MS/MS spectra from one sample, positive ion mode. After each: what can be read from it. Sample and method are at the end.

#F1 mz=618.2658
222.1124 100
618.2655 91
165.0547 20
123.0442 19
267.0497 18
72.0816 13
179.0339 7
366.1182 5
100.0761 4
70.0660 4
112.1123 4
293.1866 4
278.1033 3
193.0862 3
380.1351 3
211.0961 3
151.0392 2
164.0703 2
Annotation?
By mass alone: 123.0442 C7H7O2+. Formula candidates: C30H40N3O11+, score 0.13. Collision energy 27.5.

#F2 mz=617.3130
617.3130 100 precursor
60.0818 26 C3H10N+
120.0811 25 C8H10N+
224.1072 17 C15H14NO+
58.0661 16 C3H8N+
131.0493 14 C9H7O+
59.0739 12
146.0602 10 C9H8NO+
309.1968 9 C20H25N2O+
91.0548 8 C7H7+
179.0856 7 C14H11+
207.0808 6 C15H11O+
145.0525 6 C9H7NO+•
119.0734 5 C8H9N+•
105.0703 5 C8H9+
103.0549 5 C8H7+
136.0760 4 C8H10NO+
118.0653 4 C8H8N+
Which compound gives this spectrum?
Ion formula probably C38H41N4O4+. Collision energy 27.5.
Ranked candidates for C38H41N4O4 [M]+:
- C[N+](C)(C)C(Cc1ccccc1)C(=O)NC1C(O)=NC(Cc2ccccc2)C(O)=NC=Cc2ccc(cc2)OC1c1ccccc1 (in silico) (10%)
- not listed (90%)

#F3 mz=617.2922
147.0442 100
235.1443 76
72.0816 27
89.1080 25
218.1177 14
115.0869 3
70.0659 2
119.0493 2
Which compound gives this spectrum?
By mass alone: 89.1080 C4H13N2+. Formula candidates: C28H45N2O13+, score 0.25. Collision energy 27.5.

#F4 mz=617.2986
617.2977 100 precursor
220.0971 67 C12H14NO3+
163.0390 60 C9H7O3+
268.0968 14 C16H14NO3+
72.0816 12 C4H10N+
310.1074 11 C18H16NO4+
107.0496 9 C7H7O+
112.1123 8 C7H14N+
70.0660 7 C4H8N+
155.1183 7 C8H15N2O+
84.0815 6 C5H10N+
192.0661 4 C10H10NO3+
145.0288 4 C9H5O2+
455.2648 2
292.0984 2
129.1386 2
135.0444 2
438.2420 2
Which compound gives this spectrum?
Ion formula probably C34H41N4O7+. Collision energy 27.5.

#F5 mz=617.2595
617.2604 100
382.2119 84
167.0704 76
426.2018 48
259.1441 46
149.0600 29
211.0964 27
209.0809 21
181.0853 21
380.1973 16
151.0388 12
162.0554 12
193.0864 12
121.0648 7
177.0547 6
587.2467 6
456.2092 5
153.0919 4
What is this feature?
Ion formula probably C32H41O12+. Collision energy 27.5.

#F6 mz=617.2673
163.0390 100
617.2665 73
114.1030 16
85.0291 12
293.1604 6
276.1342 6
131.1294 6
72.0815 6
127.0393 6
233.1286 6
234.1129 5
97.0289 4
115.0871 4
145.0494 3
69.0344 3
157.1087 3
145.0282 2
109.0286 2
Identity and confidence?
By mass alone: 131.1294 C5H15N4+, 127.0393 C6H7O3+, 114.1030 C5H12N3+, 85.0291 C4H5O2+. Formula candidates: C26H41N4O13+, score 0.33. Collision energy 27.5.

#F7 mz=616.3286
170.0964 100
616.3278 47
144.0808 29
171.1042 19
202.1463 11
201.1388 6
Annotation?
By mass alone: 170.0964 C12H12N+, 144.0808 C10H10N+. Collision energy 27.5.

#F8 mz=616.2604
401.1596 100
383.1487 66
167.0703 47 C9H11O3+
330.1097 34 C18H18O6+•
217.0860 30 C13H13O3+
315.0861 26 C17H15O6+
205.0856 21 C12H13O3+
173.0599 19 C11H9O2+
368.1259 13
107.0497 13 C7H7O+
265.1072 11 C14H17O5+
369.1326 10
145.0650 9 C10H9O+
291.1004 9
351.1222 9
279.1017 9 C18H15O3+
190.0620 9
343.1185 8
Identity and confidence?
Likely formula C28H38O14 ([M+NH4]+, ion C28H42NO14+). Collision energy 27.5.

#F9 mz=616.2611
401.1597 100
383.1487 81
167.0704 74 C9H11O3+
205.0861 66 C12H13O3+
173.0600 58 C11H9O2+
217.0862 56 C13H13O3+
265.1072 37 C14H17O5+
330.1099 37 C18H18O6+•
315.0864 32 C17H15O6+
190.0625 25 C11H10O3+•
145.0647 17 C10H9O+
107.0497 16 C7H7O+
187.0756 14 C12H11O2+
291.1009 14
159.0805 12 C11H11O+
235.0959 12
368.1240 12
279.1025 11 C18H15O3+
Identity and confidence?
Likely formula C28H38O14 ([M+NH4]+, ion C28H42NO14+). Class: Lignan glycosides. Collision energy 27.5.

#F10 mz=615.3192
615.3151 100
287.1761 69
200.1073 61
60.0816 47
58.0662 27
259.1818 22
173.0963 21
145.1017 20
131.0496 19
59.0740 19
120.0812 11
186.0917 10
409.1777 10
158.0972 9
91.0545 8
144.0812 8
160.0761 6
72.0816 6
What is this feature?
By mass alone: 158.0972 C11H12N+, 145.1017 C11H13+, 144.0812 C10H10N+, 120.0812 C8H10N+, 91.0545 C7H7+. Possible markers: 120.0812 (phenylalanine immonium). Collision energy 27.5.

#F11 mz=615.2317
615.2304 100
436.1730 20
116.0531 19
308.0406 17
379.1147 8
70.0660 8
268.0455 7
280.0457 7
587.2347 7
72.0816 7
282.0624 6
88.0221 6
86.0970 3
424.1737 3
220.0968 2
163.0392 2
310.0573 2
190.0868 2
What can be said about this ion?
By mass alone: 86.0970 C5H12N+. Collision energy 27.5.

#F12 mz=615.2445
359.1489 100 C20H23O6+
327.1229 29 C19H19O5+
153.0546 27 C8H9O3+
181.0498 20 C9H9O4+
253.0858 18 C16H13O3+
313.1069 16 C18H17O5+
253.1225 10 C17H17O2+
309.1120 10 C19H17O4+
111.0445 9 C6H7O2+
225.0757 9 C11H13O5+
121.0286 8 C7H5O2+
125.0600 8 C7H9O2+
281.1171 8 C18H17O3+
299.1284 8 C18H19O4+
283.0959 7
371.1485 6 C21H23O6+
93.0343 6 C6H5O+
313.1433 6 C19H21O4+
What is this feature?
Ion formula probably C32H39O12+. Collision energy 27.5.

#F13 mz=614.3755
255.2321 100 C16H31O2+
97.0290 85 C5H5O2+
417.2853 82 C22H41O7+
85.0291 73 C4H5O2+
127.0393 54 C6H7O3+
273.2429 42 C16H33O3+
399.2740 41
135.1170 33 C10H15+
219.2109 33 C16H27+
69.0344 31 C4H5O+
83.0863 30 C6H11+
237.2216 28 C16H29O+
69.0707 27 C5H9+
145.0499 26 C6H9O4+
97.1019 25 C7H13+
81.0706 24 C6H9+
109.0288 24 C6H5O2+
57.0709 22 C4H9+
Which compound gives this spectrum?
Likely formula C28H52O13 ([M+NH4]+, ion C28H56NO13+). Collision energy 27.5.
Ranked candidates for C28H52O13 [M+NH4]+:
- COC(=O)CCCCCCCCCCCCCCOC1OC(COC2OC(CO)C(O)C(O)C2O)C(O)C(O)C1O (18%)
- O=C(O)CCCCCCCCCCCCCCCOC1OC(CO)C(O)C(O)C1OC1OC(CO)C(O)C(O)C1O (12%)
- CCCCCCCC(O)C(CCCCCC)C(=O)OCC1OC(OC2OC(CO)C(O)C(O)C2O)C(O)C(O)C1O (9%)
- COC(=O)CCCCCCCCCCCCCCOC1OC(CO)C(OC2OC(CO)C(O)C(O)C2O)C(O)C1O (9%)
- CC(CCCCCCCCCCCCCC(=O)O)OC1OC(CO)C(O)C(O)C1OC1OC(CO)C(O)C(O)C1O (7%)
- not listed (45%)

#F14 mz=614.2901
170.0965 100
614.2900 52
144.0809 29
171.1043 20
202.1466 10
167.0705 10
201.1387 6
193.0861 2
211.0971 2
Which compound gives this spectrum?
By mass alone: 170.0965 C12H12N+, 144.0809 C10H10N+. Collision energy 27.5.

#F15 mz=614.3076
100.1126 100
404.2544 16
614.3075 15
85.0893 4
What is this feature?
By mass alone: 100.1126 C6H14N+. Collision energy 27.5.

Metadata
Study organism: Selaginella moellendorffii
Acquired on: Q Exactive
Dataset: Reference metabolome of Selaginella moellendorffii, several tissues, redundant spectra removed
